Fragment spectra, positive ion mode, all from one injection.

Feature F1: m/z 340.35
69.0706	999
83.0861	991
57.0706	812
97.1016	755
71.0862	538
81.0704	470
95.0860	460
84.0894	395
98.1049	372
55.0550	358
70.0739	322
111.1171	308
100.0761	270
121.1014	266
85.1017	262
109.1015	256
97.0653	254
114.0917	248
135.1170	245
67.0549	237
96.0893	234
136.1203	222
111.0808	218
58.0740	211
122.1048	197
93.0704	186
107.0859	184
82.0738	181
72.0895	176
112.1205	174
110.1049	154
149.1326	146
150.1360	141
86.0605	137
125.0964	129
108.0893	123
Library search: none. Formula: undetermined. Fragments with one fitting formula: 135.1170 C10H15+, 125.0964 C8H13O+, 114.0917 C6H12NO+, 111.1171 C8H15+, 111.0808 C7H11O+, 109.1015 C8H13+, 107.0859 C8H11+, 100.0761 C5H10NO+, 97.1016 C7H13+, 97.0653 C6H9O+, 95.0860 C7H11+, 93.0704 C7H9+, 86.0605 C4H8NO+, 85.1017 C6H13+, 83.0861 C6H11+, 81.0704 C6H9+. Retention 503 s.

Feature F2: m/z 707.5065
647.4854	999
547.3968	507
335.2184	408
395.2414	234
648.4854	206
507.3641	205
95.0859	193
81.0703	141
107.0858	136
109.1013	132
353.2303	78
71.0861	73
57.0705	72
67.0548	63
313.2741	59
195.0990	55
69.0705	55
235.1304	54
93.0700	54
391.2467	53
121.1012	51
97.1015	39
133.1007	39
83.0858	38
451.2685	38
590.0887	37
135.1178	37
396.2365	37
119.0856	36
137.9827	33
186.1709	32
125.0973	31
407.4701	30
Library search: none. Formula: undetermined. Fragments with one fitting formula: 109.1013 C8H13+, 107.0858 C8H11+, 95.0859 C7H11+, 93.0700 C7H9+, 81.0703 C6H9+, 71.0861 C5H11+, 69.0705 C5H9+, 67.0548 C5H7+. Retention 510 s.

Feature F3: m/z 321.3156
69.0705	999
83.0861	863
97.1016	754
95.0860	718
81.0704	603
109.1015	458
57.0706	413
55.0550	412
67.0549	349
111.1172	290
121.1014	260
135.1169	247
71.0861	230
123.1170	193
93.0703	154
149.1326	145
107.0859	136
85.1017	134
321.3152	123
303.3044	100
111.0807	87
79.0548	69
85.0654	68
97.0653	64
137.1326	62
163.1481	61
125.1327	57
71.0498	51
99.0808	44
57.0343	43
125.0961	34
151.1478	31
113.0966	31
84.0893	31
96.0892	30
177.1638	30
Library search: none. Formula: undetermined. Fragments with one fitting formula: 163.1481 C12H19+, 149.1326 C11H17+, 137.1326 C10H17+, 135.1169 C10H15+, 125.1327 C9H17+, 123.1170 C9H15+, 111.1172 C8H15+, 111.0807 C7H11O+, 109.1015 C8H13+, 107.0859 C8H11+, 97.1016 C7H13+, 97.0653 C6H9O+, 95.0860 C7H11+, 93.0703 C7H9+, 85.1017 C6H13+, 85.0654 C5H9O+, 83.0861 C6H11+, 81.0704 C6H9+, 79.0548 C6H7+, 71.0861 C5H11+, 71.0498 C4H7O+. Retention 503 s.

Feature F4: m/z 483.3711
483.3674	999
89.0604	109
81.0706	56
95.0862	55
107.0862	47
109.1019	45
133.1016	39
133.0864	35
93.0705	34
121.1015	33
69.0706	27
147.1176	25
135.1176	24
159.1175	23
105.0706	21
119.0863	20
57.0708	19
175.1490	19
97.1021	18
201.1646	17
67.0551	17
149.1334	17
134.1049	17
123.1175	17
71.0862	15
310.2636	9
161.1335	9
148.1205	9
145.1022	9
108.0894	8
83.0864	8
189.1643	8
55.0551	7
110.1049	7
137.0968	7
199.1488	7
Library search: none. Formula: undetermined. Fragments with one fitting formula: 159.1175 C12H15+, 137.0968 C9H13O+, 135.1176 C10H15+, 133.1016 C10H13+, 133.0864 C6H13O3+, 123.1175 C9H15+, 107.0862 C8H11+, 95.0862 C7H11+, 93.0705 C7H9+. Commonly read as 133.0864 (polyethylene glycol unit), though other structures fit. Retention 507 s.

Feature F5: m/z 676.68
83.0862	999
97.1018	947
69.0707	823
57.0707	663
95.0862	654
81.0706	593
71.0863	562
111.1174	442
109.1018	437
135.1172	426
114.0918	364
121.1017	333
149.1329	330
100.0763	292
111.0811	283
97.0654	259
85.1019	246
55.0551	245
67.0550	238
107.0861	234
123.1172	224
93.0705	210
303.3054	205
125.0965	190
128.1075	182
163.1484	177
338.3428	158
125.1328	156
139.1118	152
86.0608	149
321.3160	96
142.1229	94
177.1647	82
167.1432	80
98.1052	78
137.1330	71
Best ion formula, uncertain: C44H87N2O2+. What was isolated is the M+1 isotope of that ion. Retention 504 s.

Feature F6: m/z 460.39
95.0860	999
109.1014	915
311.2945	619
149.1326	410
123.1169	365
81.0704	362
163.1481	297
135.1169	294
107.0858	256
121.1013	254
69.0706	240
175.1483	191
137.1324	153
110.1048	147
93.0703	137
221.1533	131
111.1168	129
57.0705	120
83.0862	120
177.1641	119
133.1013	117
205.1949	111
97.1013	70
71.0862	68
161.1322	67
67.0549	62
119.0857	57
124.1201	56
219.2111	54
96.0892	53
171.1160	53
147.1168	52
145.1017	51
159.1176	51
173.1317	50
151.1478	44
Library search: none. Formula: undetermined. Fragments with one fitting formula: 163.1481 C12H19+, 161.1322 C12H17+, 149.1326 C11H17+, 147.1168 C11H15+, 145.1017 C11H13+, 137.1324 C10H17+, 135.1169 C10H15+, 133.1013 C10H13+, 123.1169 C9H15+, 119.0857 C9H11+, 111.1168 C8H15+, 109.1014 C8H13+, 107.0858 C8H11+, 97.1013 C7H13+, 95.0860 C7H11+, 93.0703 C7H9+, 83.0862 C6H11+, 81.0704 C6H9+, 71.0862 C5H11+, 67.0549 C5H7+, 57.0705 C4H9+. Retention 510 s.

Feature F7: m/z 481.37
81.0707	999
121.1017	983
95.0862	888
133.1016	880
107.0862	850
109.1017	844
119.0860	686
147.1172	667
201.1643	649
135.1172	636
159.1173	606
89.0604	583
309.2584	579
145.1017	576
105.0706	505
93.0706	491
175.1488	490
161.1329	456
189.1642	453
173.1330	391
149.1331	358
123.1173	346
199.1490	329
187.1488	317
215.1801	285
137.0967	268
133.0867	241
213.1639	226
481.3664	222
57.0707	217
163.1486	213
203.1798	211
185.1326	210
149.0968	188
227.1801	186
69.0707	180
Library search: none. Formula: undetermined. Fragments with one fitting formula: 173.1330 C13H17+, 163.1486 C12H19+, 161.1329 C12H17+, 159.1173 C12H15+, 149.1331 C11H17+, 149.0968 C10H13O+, 147.1172 C11H15+, 145.1017 C11H13+, 137.0967 C9H13O+, 135.1172 C10H15+, 133.1016 C10H13+, 123.1173 C9H15+, 119.0860 C9H11+, 109.1017 C8H13+, 107.0862 C8H11+, 95.0862 C7H11+. Retention 506 s.

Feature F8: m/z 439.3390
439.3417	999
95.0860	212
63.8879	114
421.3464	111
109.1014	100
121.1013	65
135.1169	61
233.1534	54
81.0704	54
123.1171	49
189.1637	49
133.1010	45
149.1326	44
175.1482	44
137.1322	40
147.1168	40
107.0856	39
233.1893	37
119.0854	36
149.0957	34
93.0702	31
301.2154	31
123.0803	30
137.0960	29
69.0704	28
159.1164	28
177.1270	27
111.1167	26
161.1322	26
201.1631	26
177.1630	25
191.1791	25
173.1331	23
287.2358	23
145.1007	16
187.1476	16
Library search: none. Formula: undetermined. Fragments with one fitting formula: 173.1331 C13H17+, 161.1322 C12H17+, 149.1326 C11H17+, 147.1168 C11H15+, 137.1322 C10H17+, 137.0960 C9H13O+, 135.1169 C10H15+, 133.1010 C10H13+, 123.1171 C9H15+, 123.0803 C8H11O+, 119.0854 C9H11+, 111.1167 C8H15+, 109.1014 C8H13+, 107.0856 C8H11+, 95.0860 C7H11+, 93.0702 C7H9+, 81.0704 C6H9+, 69.0704 C5H9+. Retention 501 s.

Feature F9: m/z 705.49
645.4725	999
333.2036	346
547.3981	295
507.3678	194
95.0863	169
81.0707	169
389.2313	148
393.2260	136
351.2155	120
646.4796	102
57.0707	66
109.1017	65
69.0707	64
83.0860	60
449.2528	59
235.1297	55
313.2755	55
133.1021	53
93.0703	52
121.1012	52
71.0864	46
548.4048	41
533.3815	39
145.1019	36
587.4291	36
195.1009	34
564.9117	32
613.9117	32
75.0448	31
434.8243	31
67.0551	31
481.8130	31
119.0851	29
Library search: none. Formula: undetermined. Fragments with one fitting formula: 109.1017 C8H13+, 93.0703 C7H9+, 83.0860 C6H11+. Retention 504 s.

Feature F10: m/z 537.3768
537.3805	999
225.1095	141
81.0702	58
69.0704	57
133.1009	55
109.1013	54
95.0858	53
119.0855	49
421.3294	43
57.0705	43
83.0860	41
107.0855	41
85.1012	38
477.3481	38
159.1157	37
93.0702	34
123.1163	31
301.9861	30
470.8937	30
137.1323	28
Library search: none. Formula: undetermined. Fragments with one fitting formula: 137.1323 C10H17+, 133.1009 C10H13+, 119.0855 C9H11+, 109.1013 C8H13+, 107.0855 C8H11+, 95.0858 C7H11+, 93.0702 C7H9+, 85.1012 C6H13+, 83.0860 C6H11+, 81.0702 C6H9+, 69.0704 C5H9+, 57.0705 C4H9+. Retention 501 s.

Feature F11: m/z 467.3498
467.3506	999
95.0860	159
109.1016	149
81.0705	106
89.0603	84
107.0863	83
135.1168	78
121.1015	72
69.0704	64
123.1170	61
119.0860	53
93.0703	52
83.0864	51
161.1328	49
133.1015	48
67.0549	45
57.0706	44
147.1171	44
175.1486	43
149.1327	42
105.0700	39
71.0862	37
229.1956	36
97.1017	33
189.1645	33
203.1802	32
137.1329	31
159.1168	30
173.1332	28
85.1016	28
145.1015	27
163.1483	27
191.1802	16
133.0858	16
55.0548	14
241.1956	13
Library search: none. Formula: undetermined. Fragments with one fitting formula: 173.1332 C13H17+, 163.1483 C12H19+, 161.1328 C12H17+, 159.1168 C12H15+, 149.1327 C11H17+, 147.1171 C11H15+, 145.1015 C11H13+, 137.1329 C10H17+, 135.1168 C10H15+, 133.1015 C10H13+, 133.0858 C6H13O3+, 123.1170 C9H15+, 119.0860 C9H11+, 109.1016 C8H13+, 105.0700 C8H9+, 97.1017 C7H13+, 95.0860 C7H11+, 93.0703 C7H9+, 89.0603 C4H9O2+, 85.1016 C6H13+, 81.0705 C6H9+, 71.0862 C5H11+, 69.0704 C5H9+, 55.0548 C4H7+. Commonly read as 89.0603 (polyethylene glycol unit), though other structures fit. Retention 505 s.

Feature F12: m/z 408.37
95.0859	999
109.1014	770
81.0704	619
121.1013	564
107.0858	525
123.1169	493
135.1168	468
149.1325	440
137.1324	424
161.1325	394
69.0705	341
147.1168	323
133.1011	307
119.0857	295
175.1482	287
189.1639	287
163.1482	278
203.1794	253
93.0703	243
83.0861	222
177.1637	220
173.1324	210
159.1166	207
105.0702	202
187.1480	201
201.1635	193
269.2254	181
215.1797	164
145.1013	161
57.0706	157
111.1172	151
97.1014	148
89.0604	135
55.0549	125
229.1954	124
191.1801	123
Best ion formula, uncertain: C30H47+. What was isolated is the M+1 isotope of that ion. Retention 508 s.

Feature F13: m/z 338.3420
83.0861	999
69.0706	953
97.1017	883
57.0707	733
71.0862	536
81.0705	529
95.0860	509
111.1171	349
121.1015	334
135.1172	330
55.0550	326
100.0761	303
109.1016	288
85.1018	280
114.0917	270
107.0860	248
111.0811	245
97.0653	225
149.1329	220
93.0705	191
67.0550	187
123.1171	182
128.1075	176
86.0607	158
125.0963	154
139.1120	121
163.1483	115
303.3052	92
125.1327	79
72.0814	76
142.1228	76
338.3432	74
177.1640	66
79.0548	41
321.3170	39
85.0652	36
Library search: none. Formula: undetermined. Fragments with one fitting formula: 142.1228 C8H16NO+, 139.1120 C9H15O+, 135.1172 C10H15+, 128.1075 C7H14NO+, 125.1327 C9H17+, 125.0963 C8H13O+, 123.1171 C9H15+, 114.0917 C6H12NO+, 111.1171 C8H15+, 111.0811 C7H11O+, 109.1016 C8H13+, 107.0860 C8H11+, 100.0761 C5H10NO+, 97.1017 C7H13+, 97.0653 C6H9O+, 95.0860 C7H11+, 93.0705 C7H9+, 85.1018 C6H13+, 83.0861 C6H11+, 81.0705 C6H9+, 72.0814 C4H10N+. Retention 506 s.

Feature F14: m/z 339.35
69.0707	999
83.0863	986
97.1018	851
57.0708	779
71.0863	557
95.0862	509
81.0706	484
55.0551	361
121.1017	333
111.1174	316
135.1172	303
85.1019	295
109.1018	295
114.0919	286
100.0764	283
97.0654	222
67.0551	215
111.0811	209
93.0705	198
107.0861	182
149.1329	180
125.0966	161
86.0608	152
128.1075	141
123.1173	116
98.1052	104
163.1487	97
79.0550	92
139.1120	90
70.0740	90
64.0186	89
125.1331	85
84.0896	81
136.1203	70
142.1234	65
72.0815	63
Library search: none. Formula: undetermined. Fragments with one fitting formula: 139.1120 C9H15O+, 135.1172 C10H15+, 128.1075 C7H14NO+, 125.1331 C9H17+, 125.0966 C8H13O+, 123.1173 C9H15+, 114.0919 C6H12NO+, 111.1174 C8H15+, 111.0811 C7H11O+, 109.1018 C8H13+, 107.0861 C8H11+, 100.0764 C5H10NO+, 97.1018 C7H13+, 97.0654 C6H9O+, 95.0862 C7H11+, 93.0705 C7H9+, 64.0186 C4H2N+. Retention 506 s.

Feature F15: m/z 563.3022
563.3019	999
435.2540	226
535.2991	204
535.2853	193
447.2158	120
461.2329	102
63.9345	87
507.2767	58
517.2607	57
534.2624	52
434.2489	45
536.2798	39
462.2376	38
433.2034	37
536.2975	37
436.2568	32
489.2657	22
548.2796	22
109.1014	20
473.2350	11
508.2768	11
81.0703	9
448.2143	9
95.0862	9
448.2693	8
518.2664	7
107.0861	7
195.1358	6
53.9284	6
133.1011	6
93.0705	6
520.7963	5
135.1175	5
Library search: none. Formula: undetermined. Fragments with one fitting formula: 109.1014 C8H13+. Retention 510 s.

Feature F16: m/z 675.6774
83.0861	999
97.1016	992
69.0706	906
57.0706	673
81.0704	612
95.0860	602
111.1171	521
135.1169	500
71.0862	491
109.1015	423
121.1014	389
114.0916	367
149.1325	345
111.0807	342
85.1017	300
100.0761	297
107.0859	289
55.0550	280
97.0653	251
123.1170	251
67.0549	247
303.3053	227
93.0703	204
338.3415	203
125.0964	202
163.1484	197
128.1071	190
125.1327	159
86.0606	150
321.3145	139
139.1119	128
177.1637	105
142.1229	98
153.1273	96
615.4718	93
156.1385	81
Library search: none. Formula: undetermined. Fragments with one fitting formula: 163.1484 C12H19+, 156.1385 C9H18NO+, 153.1273 C10H17O+, 149.1325 C11H17+, 142.1229 C8H16NO+, 139.1119 C9H15O+, 135.1169 C10H15+, 128.1071 C7H14NO+, 125.1327 C9H17+, 125.0964 C8H13O+, 123.1170 C9H15+, 114.0916 C6H12NO+, 111.1171 C8H15+, 111.0807 C7H11O+, 109.1015 C8H13+, 107.0859 C8H11+, 100.0761 C5H10NO+, 97.1016 C7H13+, 97.0653 C6H9O+, 95.0860 C7H11+, 93.0703 C7H9+, 86.0606 C4H8NO+, 85.1017 C6H13+, 83.0861 C6H11+, 81.0704 C6H9+, 67.0549 C5H7+. Retention 503 s.

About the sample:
Organism: Euphorbiaceae
Mass spectrometer: Q-Exactive Plus
Preparation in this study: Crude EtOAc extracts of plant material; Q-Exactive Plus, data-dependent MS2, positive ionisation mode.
Run details: setting: New Caledonia; material: plant crude extract; extract: ethyl acetate; method: Q-Exactive Plus, ddMS2, positive mode
Project: New Caledonian Euphorbiaceae part1
MassIVE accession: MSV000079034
